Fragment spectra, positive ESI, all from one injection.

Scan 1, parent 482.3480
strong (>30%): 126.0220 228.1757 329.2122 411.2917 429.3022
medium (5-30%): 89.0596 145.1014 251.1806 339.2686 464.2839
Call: Composition C27H48NO6+; not identified further. Likely class: Steroids and steroid derivatives. Observed at 8.3 min.
Fragment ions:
- 339.2686 = C24H35O+ loss of C3H13NO5
- 251.1806 = C19H23+
- 228.1757 = C16H22N+
- 145.1014 = C11H13+

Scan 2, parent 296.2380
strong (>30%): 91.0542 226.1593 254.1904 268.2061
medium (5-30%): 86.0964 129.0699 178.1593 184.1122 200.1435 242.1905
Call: Ion formula probably C21H30N+. Observed at 8.3 min.
Fragment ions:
- 268.2061 = C19H26N+ loss of C2H4
- 254.1904 = C18H24N+ loss of C3H6
- 242.1905 = C17H24N+ loss of C4H6
- 226.1593 = C16H20N+ loss of C5H10
- 200.1435 = C14H18N+ loss of C7H12
- 184.1122 = C13H14N+ loss of C8H16
- 178.1593 = C12H20N+ loss of C9H10
- 129.0699 = C10H9+ loss of C11H21N
- 91.0542 = C7H7+
- 86.0964 = C5H12N+

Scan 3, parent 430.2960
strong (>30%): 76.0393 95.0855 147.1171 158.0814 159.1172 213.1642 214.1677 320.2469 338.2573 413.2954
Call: Ion formula probably C26H40NO4+. Observed at 8.3 min.
Fragment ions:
- 213.1642 = C16H21+
- 159.1172 = C12H15+
- 158.0814 = C7H12NO3+
- 147.1171 = C11H15+
- 95.0855 = C7H11+
- 76.0393 = C2H6NO2+

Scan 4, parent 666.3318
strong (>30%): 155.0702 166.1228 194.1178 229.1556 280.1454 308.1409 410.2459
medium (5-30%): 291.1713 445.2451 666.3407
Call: Ion formula probably C30H52NO15+. This scan alone may not settle the call. Observed at 8.3 min.
Fragment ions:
- 666.3407 = C30H52NO15+ precursor
- 445.2451 = C22H37O9+
- 308.1409 = C20H20O3+•
- 280.1454 = C19H20O2+•
- 194.1178 = C11H16NO2+
- 166.1228 = C10H16NO+
- 155.0702 = C8H11O3+

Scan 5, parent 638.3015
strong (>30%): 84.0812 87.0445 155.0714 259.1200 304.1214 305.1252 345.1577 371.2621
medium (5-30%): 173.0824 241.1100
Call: Composition C28H48NO15+; not identified further. Likely class: Carboxylic acids and derivatives. This scan alone may not settle the call. Observed at 8.4 min.
Fragment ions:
- 345.1577 = C19H23NO5+•
- 305.1252 = C16H19NO5+•
- 259.1200 = C15H17NO3+•
- 241.1100 = C15H15NO2+•
- 87.0445 = C4H7O2+

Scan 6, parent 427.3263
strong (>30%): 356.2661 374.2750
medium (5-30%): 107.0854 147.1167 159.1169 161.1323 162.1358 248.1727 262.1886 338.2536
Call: Composition C24H44NO5+; not identified further. What was isolated is the M+1 isotope of that ion. Observed at 8.4 min.

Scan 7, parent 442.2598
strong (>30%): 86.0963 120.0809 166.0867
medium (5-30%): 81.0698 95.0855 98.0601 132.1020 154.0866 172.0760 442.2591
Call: Ion formula probably C26H36NO5+. Observed at 8.4 min.
Fragment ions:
- 442.2591 = C26H36NO5+ precursor
- 172.0760 = C11H10NO+
- 166.0867 = C9H12NO2+
- 154.0866 = C8H12NO2+
- 132.1020 = C6H14NO2+
- 120.0809 = C8H10N+
- 98.0601 = C5H8NO+
- 95.0855 = C7H11+
- 86.0963 = C5H12N+
- 81.0698 = C6H9+

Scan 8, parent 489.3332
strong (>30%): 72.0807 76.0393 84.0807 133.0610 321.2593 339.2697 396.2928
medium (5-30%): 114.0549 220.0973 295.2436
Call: Composition C28H45N2O5+; not identified further. Observed at 8.4 min.
Fragment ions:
- 339.2697 = C24H35O+ loss of C4H10N2O4
- 220.0973 = C12H14NO3+
- 133.0610 = C4H9N2O3+
- 114.0549 = C5H8NO2+
- 84.0807 = C5H10N+
- 76.0393 = C2H6NO2+
- 72.0807 = C4H10N+

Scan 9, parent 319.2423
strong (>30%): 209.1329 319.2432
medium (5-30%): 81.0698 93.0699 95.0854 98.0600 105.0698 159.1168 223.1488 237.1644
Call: Ion formula probably C24H31+. Possibly formed in the source. Observed at 8.5 min.
Fragment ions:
- 319.2432 = C24H31+ precursor
- 237.1644 = C18H21+ loss of C6H10
- 223.1488 = C17H19+ loss of C7H12
- 209.1329 = C16H17+ loss of C8H14
- 159.1168 = C12H15+ loss of C12H16
- 105.0698 = C8H9+
- 95.0854 = C7H11+
- 93.0699 = C7H9+
- 81.0698 = C6H9+

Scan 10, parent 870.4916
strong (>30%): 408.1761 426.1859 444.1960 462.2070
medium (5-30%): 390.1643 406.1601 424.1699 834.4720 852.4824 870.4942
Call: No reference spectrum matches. No formula scored well. Precursor loses H2O to 852.4824, 2 H2O to 834.4720. Observed at 8.5 min.

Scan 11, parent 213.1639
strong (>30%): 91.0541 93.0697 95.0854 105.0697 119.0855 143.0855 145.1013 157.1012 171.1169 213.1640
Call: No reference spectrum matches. No formula scored well. Precursor loses C3H6 to 171.1169, C4H8 to 157.1012, C5H8 to 145.1013. By mass alone: 171.1169 C13H15+, 157.1012 C12H13+, 145.1013 C11H13+, 143.0855 C11H11+, 119.0855 C9H11+, 105.0697 C8H9+, 95.0854 C7H11+, 93.0697 C7H9+, 91.0541 C7H7+. Possible markers: 91.0541 (benzyl or tropylium). Observed at 8.5 min.

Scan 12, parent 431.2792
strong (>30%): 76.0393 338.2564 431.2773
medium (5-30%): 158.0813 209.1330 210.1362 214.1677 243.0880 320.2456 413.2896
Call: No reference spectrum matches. No formula scored well. By mass alone: 158.0813 C7H12NO3+, 76.0393 C2H6NO2+. Observed at 8.5 min.

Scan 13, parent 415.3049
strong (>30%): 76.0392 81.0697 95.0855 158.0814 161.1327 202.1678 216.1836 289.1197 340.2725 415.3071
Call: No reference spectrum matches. No formula scored well. Precursor loses C2H5NO2 to 340.2725. By mass alone: 161.1327 C12H17+, 158.0814 C7H12NO3+, 95.0855 C7H11+, 81.0697 C6H9+, 76.0392 C2H6NO2+. Observed at 8.5 min.

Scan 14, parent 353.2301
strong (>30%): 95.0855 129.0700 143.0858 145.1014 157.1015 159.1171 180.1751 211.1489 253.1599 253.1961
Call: Ion formula probably C20H33O5+. Observed at 8.5 min.
Fragment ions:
- 253.1961 = C19H25+ loss of CH8O5
- 253.1599 = C18H21O+ loss of C2H12O4
- 159.1171 = C12H15+ loss of C8H18O5
- 157.1015 = C12H13+ loss of C8H20O5
- 145.1014 = C11H13+
- 143.0858 = C11H11+
- 129.0700 = C10H9+
- 95.0855 = C7H11+

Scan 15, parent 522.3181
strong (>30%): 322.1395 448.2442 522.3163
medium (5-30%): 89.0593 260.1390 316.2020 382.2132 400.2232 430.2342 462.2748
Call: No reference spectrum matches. Formula candidates: C27H44N3O7+ (score 0.25, explains 89%). By mass alone: 89.0593 C4H9O2+. Observed at 8.6 min.

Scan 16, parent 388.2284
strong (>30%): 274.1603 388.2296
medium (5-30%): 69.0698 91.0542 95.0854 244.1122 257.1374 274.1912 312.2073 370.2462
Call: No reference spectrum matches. Formula candidates: C26H30NO2+ (score 0.72, explains 82%). Under C26H30NO2+: fragments: 274.1603 C20H20N+, 244.1122 C18H14N+, 95.0854 C7H11+, 91.0542 C7H7+, 69.0698 C5H9+. Observed at 8.6 min.

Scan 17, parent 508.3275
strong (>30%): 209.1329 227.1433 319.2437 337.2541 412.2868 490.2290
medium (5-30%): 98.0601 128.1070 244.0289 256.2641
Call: Likely formula C28H45NO7 ([M+H]+, ion C28H46NO7+). Observed at 8.6 min.

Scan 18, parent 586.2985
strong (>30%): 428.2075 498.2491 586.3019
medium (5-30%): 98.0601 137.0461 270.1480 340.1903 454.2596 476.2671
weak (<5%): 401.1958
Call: Likely formula C30H45NO9 ([M+Na]+, ion C30H45NNaO9+). Another ion of the same compound would help confirm this. Observed at 8.6 min.
Fragment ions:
- 586.3019 = C30H45NNaO9+ precursor
- 498.2491 = C28H36NO7+ loss of C2H9NaO2
- 454.2596 = C27H36NO5+ loss of C3H9NaO4
- 428.2075 = C24H30NO6+ loss of C6H15NaO3
- 401.1958 = C23H29O6+ loss of C7H16NNaO3
- 340.1903 = C21H26NO3+
- 270.1480 = C17H20NO2+
- 98.0601 = C5H8NO+

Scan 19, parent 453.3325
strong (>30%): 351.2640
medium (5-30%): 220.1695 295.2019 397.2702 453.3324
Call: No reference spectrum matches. Formula candidates: C25H45N2O5+ (score 0.88, explains 92%). Top candidate: [M+H]+ of C25H44N2O5. Under C25H45N2O5+: main product ions: 397.2702 C21H37N2O5+, 351.2640 C20H35N2O3+, 295.2019 C16H27N2O3+, 220.1695 C14H22NO+. Precursor loses C4H8 to 397.2702. Observed at 8.6 min.

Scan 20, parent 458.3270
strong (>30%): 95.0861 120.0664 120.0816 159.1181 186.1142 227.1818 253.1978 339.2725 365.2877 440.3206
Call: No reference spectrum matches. No formula scored well. By mass alone: 95.0861 C7H11+. Observed at 8.7 min.

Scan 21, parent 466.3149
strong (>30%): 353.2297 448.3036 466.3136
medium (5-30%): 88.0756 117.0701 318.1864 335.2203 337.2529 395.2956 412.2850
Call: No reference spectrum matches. No formula scored well. Precursor loses H2O to 448.3036. By mass alone: 117.0701 C9H9+, 88.0756 C4H10NO+. Observed at 8.7 min.

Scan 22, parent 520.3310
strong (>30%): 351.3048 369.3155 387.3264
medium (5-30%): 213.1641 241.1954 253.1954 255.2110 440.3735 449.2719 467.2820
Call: Ion formula probably C26H50NO7S+. This scan alone may not settle the call. Observed at 8.7 min.

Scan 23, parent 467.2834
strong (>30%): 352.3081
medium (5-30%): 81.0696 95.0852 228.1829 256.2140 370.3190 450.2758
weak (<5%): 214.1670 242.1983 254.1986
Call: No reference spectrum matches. No formula scored well. By mass alone: 95.0852 C7H11+, 81.0696 C6H9+. Observed at 8.7 min.

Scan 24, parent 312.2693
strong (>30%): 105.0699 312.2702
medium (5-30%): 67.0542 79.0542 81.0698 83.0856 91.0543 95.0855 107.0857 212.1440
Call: Ion formula probably C22H34N+. Observed at 8.7 min.
Fragment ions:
- 312.2702 = C22H34N+ precursor
- 212.1440 = C15H18N+ loss of C7H16
- 107.0857 = C8H11+
- 105.0699 = C8H9+
- 95.0855 = C7H11+
- 91.0543 = C7H7+
- 83.0856 = C6H11+
- 81.0698 = C6H9+
- 79.0542 = C6H7+
- 67.0542 = C5H7+

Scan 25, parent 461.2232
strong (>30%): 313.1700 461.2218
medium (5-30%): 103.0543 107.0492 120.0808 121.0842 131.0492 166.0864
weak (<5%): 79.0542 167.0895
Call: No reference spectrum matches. No formula scored well. By mass alone: 120.0808 C8H10N+, 107.0492 C7H7O+, 103.0543 C8H7+, 79.0542 C6H7+. Possible markers: 120.0808 (phenylalanine immonium). Observed at 8.7 min.

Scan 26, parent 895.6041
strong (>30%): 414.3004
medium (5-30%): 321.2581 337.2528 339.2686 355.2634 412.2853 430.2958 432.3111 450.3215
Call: Ion formula probably C52H83N2O10+. Another ion of the same compound would help confirm this. Observed at 8.7 min.
Fragment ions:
- 450.3215 = C26H44NO5+
- 432.3111 = C26H42NO4+
- 430.2958 = C26H40NO4+
- 414.3004 = C26H40NO3+
- 412.2853 = C26H38NO3+
- 355.2634 = C24H35O2+
- 339.2686 = C24H35O+
- 337.2528 = C24H33O+
- 321.2581 = C24H33+

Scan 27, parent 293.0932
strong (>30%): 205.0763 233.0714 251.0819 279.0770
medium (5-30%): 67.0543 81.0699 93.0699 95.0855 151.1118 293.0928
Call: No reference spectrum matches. Formula candidates: C17H13N2O3+ (score 0.27, explains 96%). Precursor loses C2H2O to 251.0819, C2H4O2 to 233.0714. By mass alone: 151.1118 C10H15O+, 95.0855 C7H11+, 93.0699 C7H9+, 81.0699 C6H9+, 67.0543 C5H7+. Observed at 8.8 min.

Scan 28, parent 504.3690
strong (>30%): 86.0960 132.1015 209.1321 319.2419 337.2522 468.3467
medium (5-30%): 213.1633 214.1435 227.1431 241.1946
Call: [M+H-H2O]+ of C30H51NO6; probably Leucocholic acid, CC(C)CC(NC(=O)CCC(C)C1CCC2C3C(O)CC4CC(O)CCC4(C)C3CC(O)C12C)C(=O)O or a near isomer. Likely class: Steroids and steroid derivatives. Observed at 8.8 min.
Fragment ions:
- 468.3467 = C30H46NO3+ loss of 2 H2O
- 241.1946 = C18H25+
- 227.1431 = C16H19O+
- 214.1435 = C11H20NO3+
- 213.1633 = C16H21+
- 209.1321 = C16H17+
- 132.1015 = C6H14NO2+
- 86.0960 = C5H12N+

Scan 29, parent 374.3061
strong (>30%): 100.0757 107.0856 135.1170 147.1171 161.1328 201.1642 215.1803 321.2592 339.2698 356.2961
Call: [M+H-H2O]+ of C24H41NO3; best candidate, uncertain: CC(CCC(N)=O)C1CCC2C3CCC4CC(O)CCC4(C)C3CC(O)C12C. Likely class: Steroids and steroid derivatives. Observed at 8.9 min.
Ranked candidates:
- CC(CCC(N)=O)C1CCC2C3CCC4CC(O)CCC4(C)C3CC(O)C12C as [M+H-H2O]+ (0.62)
- CC(CCC(N)=O)C1CCC2C3CCC4CC(=O)CCC4(C)C3CCC12C as [M+H]+ (in silico) (0.03)
- none of these (0.35)
Fragment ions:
- 356.2961 = C24H38NO+ loss of H2O
- 339.2698 = C24H35O+ loss of H2O + NH3
- 321.2592 = C24H33+ loss of 2 H2O + NH3
- 215.1803 = C16H23+ loss of C8H17NO2
- 201.1642 = C15H21+ loss of C9H19NO2
- 161.1328 = C12H17+
- 147.1171 = C11H15+
- 135.1170 = C10H15+
- 107.0856 = C8H11+
- 100.0757 = C5H10NO+

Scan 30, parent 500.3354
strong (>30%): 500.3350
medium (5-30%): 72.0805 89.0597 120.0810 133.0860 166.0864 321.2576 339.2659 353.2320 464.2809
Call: Likely formula C28H47NO5 ([M+Na]+, ion C28H47NNaO5+). Likely class: Steroids and steroid derivatives. Another ion of the same compound would help confirm this. Observed at 8.9 min.
Fragment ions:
- 500.3350 = C28H47NNaO5+ precursor
- 353.2320 = C20H33O5+ loss of C8H14NNa
- 339.2659 = C22H36NaO+ loss of C6H11NO4
- 166.0864 = C9H12NO2+
- 120.0810 = C8H10N+
- 72.0805 = C4H10N+

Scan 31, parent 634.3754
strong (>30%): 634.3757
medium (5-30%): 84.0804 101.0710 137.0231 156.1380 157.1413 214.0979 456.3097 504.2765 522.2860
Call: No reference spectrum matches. No formula scored well. By mass alone: 101.0710 C4H9N2O+, 84.0804 C5H10N+. Possible markers: 84.0804 (lysine or pipecolate immonium). Observed at 8.9 min.

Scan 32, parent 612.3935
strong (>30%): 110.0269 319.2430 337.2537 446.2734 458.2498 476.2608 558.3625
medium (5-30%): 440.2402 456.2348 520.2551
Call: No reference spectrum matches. No formula scored well. Precursor loses 3 H2O to 558.3625. Observed at 8.9 min.

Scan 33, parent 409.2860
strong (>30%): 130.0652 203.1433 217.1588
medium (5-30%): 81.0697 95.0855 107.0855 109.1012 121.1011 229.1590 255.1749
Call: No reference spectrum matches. Formula candidates: C26H37N2O2+ (score 0.80, explains 100%). Top candidate: [M+H]+ of C26H36N2O2. Under C26H37N2O2+: peaks explained: 255.1749 C18H23O+, 229.1590 C16H21O+, 217.1588 C15H21O+, 203.1433 C14H19O+, 130.0652 C9H8N+, 121.1011 C9H13+, 109.1012 C8H13+, 107.0855 C8H11+, 95.0855 C7H11+, 81.0697 C6H9+. Observed at 8.9 min.

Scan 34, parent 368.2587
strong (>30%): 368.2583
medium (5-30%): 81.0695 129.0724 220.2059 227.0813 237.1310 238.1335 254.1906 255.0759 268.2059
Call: Ion formula probably C24H34NO2+. This scan alone may not settle the call. Observed at 8.9 min.
Fragment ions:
- 368.2583 = C24H34NO2+ precursor
- 268.2059 = C19H26N+ loss of C5H8O2
- 254.1906 = C18H24N+ loss of C6H10O2
- 220.2059 = C15H26N+ loss of C9H8O2
- 81.0695 = C6H9+

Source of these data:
Species: Burkholderia
Instrument: Orbitrap ID-X
Sample: extract: butanol; medium: 2S4G; method: Orbitrap ID-X LC-MS/MS
Data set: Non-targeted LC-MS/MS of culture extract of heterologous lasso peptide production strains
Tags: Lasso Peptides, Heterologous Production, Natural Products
